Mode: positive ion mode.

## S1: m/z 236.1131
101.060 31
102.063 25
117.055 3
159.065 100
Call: Likely triacetin, CC(=O)OCC(COC(C)=O)OC(C)=O (C9H14O6, [M+NH4]+). It comes off at 309 s.
Fragment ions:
  m/z 101.060 C5H9O2+
  m/z 159.065 C7H11O4+
Structure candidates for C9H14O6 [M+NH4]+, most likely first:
  triacetin, CC(=O)OCC(COC(C)=O)OC(C)=O 0.73
  1,1-diacetyloxypropan-2-yl acetate, CC(=O)OC(C)C(OC(C)=O)OC(C)=O 0.06
  other 0.21

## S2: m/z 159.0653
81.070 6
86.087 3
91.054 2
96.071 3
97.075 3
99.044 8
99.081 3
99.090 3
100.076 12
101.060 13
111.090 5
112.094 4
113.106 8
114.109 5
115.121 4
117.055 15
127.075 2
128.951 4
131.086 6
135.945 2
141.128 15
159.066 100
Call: The ion is C7H11O4+. Possibly formed in the source. It comes off at 309 s.

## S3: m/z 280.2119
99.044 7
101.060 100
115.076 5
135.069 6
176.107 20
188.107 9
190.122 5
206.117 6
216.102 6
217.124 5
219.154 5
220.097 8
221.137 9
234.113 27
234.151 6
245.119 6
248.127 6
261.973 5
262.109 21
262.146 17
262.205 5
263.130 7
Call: Ion C13H30NO5+, likely [M+NH4]+ of C13H26O5; structure open. It comes off at 310 s.
Fragment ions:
  m/z 99.044 C5H7O2+
  m/z 101.060 C5H9O2+
  m/z 115.076 C6H11O2+

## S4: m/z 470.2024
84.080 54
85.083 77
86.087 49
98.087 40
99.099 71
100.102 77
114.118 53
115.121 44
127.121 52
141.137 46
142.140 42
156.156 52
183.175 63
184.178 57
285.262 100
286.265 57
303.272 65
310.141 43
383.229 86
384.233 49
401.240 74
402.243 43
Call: The ion is C22H32NO10+. A better scan would help confirm this. Some main peaks are unassigned, so the spectrum may be mixed. It comes off at 312 s.

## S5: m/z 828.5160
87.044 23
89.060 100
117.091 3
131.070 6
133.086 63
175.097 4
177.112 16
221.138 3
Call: Likely OCCOCCOCCOCCOCCOCCOCCOCCOCCOCCOCCOCCOCCOCCOCCOCCOCCOCCO (C36H74O19, [M+NH4]+). It comes off at 315 s.
Fragment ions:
  m/z 87.044 C4H7O2+
  m/z 89.060 C4H9O2+ from *CCOCCO
  m/z 131.070 C6H11O3+
  m/z 133.086 C6H13O3+ from *CCOCCOCCO
  m/z 177.112 C8H17O4+ from *CCOCCOCCOCCO
Structure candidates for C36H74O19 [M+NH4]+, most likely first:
  OCCOCCOCCOCCOCCOCCOCCOCCOCCOCCOCCOCCOCCOCCOCCOCCOCCOCCO 0.70
  other 0.30

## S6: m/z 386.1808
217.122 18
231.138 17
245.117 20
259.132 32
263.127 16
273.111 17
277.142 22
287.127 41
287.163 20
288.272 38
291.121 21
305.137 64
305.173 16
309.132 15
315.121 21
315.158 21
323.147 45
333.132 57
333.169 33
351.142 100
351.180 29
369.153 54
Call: The ion is C18H28NO8+. A better scan would help confirm this. It comes off at 317 s.

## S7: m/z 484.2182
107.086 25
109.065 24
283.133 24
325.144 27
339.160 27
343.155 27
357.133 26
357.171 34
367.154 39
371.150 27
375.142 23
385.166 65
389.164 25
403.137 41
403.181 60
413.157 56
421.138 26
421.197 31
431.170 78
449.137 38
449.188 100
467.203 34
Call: Ion C23H34NO10+, likely [M+NH4]+ of C23H30O10; structure open. It comes off at 318 s.

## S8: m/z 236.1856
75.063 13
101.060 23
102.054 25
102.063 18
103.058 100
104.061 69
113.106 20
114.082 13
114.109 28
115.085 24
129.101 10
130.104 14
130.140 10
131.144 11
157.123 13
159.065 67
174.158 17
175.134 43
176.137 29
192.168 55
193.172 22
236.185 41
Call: Best ion formula, uncertain: C11H26NO4+. This ion alone may not settle the call. Some main peaks are unassigned, so the spectrum may be mixed. It comes off at 318 s.

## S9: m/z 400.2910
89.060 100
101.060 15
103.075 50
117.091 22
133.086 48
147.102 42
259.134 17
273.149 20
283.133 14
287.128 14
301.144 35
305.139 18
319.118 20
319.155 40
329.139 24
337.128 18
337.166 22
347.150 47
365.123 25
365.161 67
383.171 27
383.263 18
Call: Ion C18H42NO8+, likely [M+NH4]+ of C18H38O8; structure open. Some main peaks are unassigned, so the spectrum may be mixed. It comes off at 321 s.

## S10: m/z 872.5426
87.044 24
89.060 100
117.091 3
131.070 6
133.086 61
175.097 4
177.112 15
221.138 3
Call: Likely OCCOCCOCCOCCOCCOCCOCCOCCOCCOCCOCCOCCOCCOCCOCCOCCOCCOCCOCCO (C38H78O20, [M+NH4]+). Class: Organooxygen compounds. It comes off at 322 s.
Fragment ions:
  m/z 87.044 C4H7O2+
  m/z 89.060 C4H9O2+ from *CCOCCO
  m/z 131.070 C6H11O3+
  m/z 133.086 C6H13O3+ from *CCOCCOCCO
  m/z 175.097 C8H15O4+
  m/z 177.112 C8H17O4+ from *CCOCCOCCOCCO
Structure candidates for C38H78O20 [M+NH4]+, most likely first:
  OCCOCCOCCOCCOCCOCCOCCOCCOCCOCCOCCOCCOCCOCCOCCOCCOCCOCCOCCO 0.73
  other 0.27

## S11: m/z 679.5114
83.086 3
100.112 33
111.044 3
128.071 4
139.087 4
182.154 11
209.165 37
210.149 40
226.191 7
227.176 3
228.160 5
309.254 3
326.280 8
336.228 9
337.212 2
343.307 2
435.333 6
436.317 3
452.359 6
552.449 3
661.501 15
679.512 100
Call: [M+H]+ of C36H66N6O6; a weak lead is O=C1CCCCC(=O)NCCCCCCNC(=O)CCCCC(=O)NCCCCCCNC(=O)CCCCC(=O)NCCCCCCN1 or something close to it. It comes off at 326 s.
Fragment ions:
  m/z 83.086 C6H11+
  m/z 100.112 C6H14N+
  m/z 111.044 C6H7O2+
  m/z 128.071 C6H10NO2+
  m/z 139.087 C7H11N2O+
  m/z 182.154 C11H20NO+
  m/z 209.165 C12H21N2O+
  m/z 210.149 C12H20NO2+
  m/z 226.191 C12H24N3O+
  m/z 227.176 C12H23N2O2+
  m/z 228.160 C12H22NO3+
  m/z 309.254 C18H33N2O2+
  m/z 326.280 C18H36N3O2+
  m/z 336.228 C18H30N3O3+
  m/z 337.212 C18H29N2O4+
  m/z 343.307 C18H39N4O2+
  m/z 435.333 C24H43N4O3+
  m/z 436.317 C24H42N3O4+
  m/z 452.359 C24H46N5O3+
  m/z 552.449 C30H58N5O4+
  m/z 661.501 C36H65N6O5+
  m/z 679.512 C36H67N6O6+ (precursor)
Structure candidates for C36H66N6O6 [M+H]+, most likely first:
  O=C1CCCCC(=O)NCCCCCCNC(=O)CCCCC(=O)NCCCCCCNC(=O)CCCCC(=O)NCCCCCCN1 0.35
  other 0.65

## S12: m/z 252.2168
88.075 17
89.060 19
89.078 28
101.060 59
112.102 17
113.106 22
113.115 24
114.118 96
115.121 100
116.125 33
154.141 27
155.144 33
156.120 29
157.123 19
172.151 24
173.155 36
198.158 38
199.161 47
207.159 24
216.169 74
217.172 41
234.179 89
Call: Best ion formula, uncertain: C12H30NO4+. A better scan would help confirm this. Some main peaks are unassigned, so the spectrum may be mixed. It comes off at 326 s.

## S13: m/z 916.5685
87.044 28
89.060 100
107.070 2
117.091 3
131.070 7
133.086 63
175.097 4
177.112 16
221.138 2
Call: Likely OCCOCCOCCOCCOCCOCCOCCOCCOCCOCCOCCOCCOCCOCCOCCOCCOCCOCCOCCOCCO (C40H82O21, [M+NH4]+). Class: Organooxygen compounds. It comes off at 327 s.
Fragment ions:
  m/z 87.044 C4H7O2+
  m/z 89.060 C4H9O2+ from *CCOCCO
  m/z 131.070 C6H11O3+
  m/z 133.086 C6H13O3+ from *CCOCCOCCO
  m/z 175.097 C8H15O4+
  m/z 177.112 C8H17O4+ from *CCOCCOCCOCCO
Structure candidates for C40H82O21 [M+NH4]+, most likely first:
  OCCOCCOCCOCCOCCOCCOCCOCCOCCOCCOCCOCCOCCOCCOCCOCCOCCOCCOCCOCCO 0.77
  other 0.23

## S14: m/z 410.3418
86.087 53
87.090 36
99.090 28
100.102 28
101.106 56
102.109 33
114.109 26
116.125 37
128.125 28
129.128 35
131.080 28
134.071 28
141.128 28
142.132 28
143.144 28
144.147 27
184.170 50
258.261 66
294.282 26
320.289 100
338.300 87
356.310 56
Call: Mass differences fit 3 H2O to 356.310. Fragments with one fitting formula: 134.071 C7H8N3+. Formula: undetermined. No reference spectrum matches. It comes off at 328 s.

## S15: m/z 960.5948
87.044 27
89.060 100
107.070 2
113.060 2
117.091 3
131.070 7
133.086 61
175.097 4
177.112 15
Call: Likely OCCOCCOCCOCCOCCOCCOCCOCCOCCOCCOCCOCCOCCOCCOCCOCCOCCOCCOCCOCCOCCO (C42H86O22, [M+NH4]+). Class: Organooxygen compounds. It comes off at 332 s.
Fragment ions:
  m/z 87.044 C4H7O2+
  m/z 89.060 C4H9O2+ from *CCOCCO
  m/z 131.070 C6H11O3+
  m/z 133.086 C6H13O3+ from *CCOCCOCCO
  m/z 175.097 C8H15O4+
  m/z 177.112 C8H17O4+ from *CCOCCOCCOCCO
Structure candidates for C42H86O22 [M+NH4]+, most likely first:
  OCCOCCOCCOCCOCCOCCOCCOCCOCCOCCOCCOCCOCCOCCOCCOCCOCCOCCOCCOCCOCCO 0.77
  other 0.23

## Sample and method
Source given for the study: environmental samples
Mass spectrometer: Q Exactive
Study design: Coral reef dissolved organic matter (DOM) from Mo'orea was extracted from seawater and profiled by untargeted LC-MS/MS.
Material: seawater DOM (PPL extract)
Method: Q Exactive LC-MS/MS, PPL extract
Setting: coral reef, Mo'orea
Study: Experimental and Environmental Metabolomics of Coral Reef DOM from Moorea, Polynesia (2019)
